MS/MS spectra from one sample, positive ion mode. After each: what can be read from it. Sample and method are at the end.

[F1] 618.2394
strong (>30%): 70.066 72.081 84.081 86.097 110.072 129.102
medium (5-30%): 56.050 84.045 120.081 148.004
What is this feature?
C26H45NNaO10S2+; most likely C26H45NO10S2 as [M+Na]+. No structure assigned. A better scan would help confirm this. Confidence 0.73. RT = 6.0 min.
Peak assignments: 56.050 = C3H6N+; 70.066 = C4H8N+; 72.081 = C4H10N+; 84.045 = C4H6NO+; 84.081 = C5H10N+; 86.097 = C5H12N+; 120.081 = C8H10N+
Structure candidates for C26H45NO10S2 [M+Na]+, most likely first: 10% 3-Sulfocholyltaurine, CC(CCC(=O)NCCS(=O)(=O)O)C1CCC2C3C(O)CC4CC(OS(=O)(=O)O)CCC4(C)C3CC(O)C12C; 6% CC(CCC(=O)NCCS(=O)(=O)O)C1CCC2C3C(OS(=O)(=O)O)CC4CC(O)CCC4(C)C3CC(O)C12C; 5% CC(CCC(=O)NCCS(=O)(=O)O)C1CCC2C3C(OS(=O)(=O)O)C(O)C4CC(O)CCC4(C)C3CCC12C; 79% something else

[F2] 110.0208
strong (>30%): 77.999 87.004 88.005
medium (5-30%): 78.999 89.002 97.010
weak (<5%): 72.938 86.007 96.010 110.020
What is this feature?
Reads as magnesium adduct ion (MgC2H4N3O+). A better scan would help confirm this. Confidence 0.89. RT = 6.0 min

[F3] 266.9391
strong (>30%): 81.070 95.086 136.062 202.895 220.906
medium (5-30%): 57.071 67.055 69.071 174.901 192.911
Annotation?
Reads as inorganic or metal-containing ion. A better scan would help confirm this. Confidence 0.77. RT = 6.0 min

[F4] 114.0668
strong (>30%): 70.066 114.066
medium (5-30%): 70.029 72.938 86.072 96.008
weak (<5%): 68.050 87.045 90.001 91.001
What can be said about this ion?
Ion formula C4H8N3O+; adduct and structure open. RT = 5.9 min

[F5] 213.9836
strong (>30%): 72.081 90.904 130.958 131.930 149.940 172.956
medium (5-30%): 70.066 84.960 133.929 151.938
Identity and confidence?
Reads as inorganic or metal-containing ion. A better scan would help confirm this. Confidence 0.78. RT = 5.9 min

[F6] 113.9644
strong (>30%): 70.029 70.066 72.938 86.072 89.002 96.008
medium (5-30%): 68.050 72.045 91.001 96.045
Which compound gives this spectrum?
Not annotated. RT = 6.0 min

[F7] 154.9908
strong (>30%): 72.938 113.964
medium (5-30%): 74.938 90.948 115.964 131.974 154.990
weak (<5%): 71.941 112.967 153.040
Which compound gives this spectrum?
Reads as inorganic or metal-containing ion. Confidence 0.80. RT = 5.9 min

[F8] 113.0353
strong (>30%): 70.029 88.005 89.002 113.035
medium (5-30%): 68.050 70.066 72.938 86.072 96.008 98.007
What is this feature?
Ion formula C4H5N2O2+; adduct and structure open. RT = 6.0 min

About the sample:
Species: Mus musculus
Acquired on: Q Exactive Plus
This injection: treatment: carnitine; material: large intestine tissue; time: 10 days of treatment; intestine segment position: A; health: acute Chagas disease (T. cruzi infected)
Title: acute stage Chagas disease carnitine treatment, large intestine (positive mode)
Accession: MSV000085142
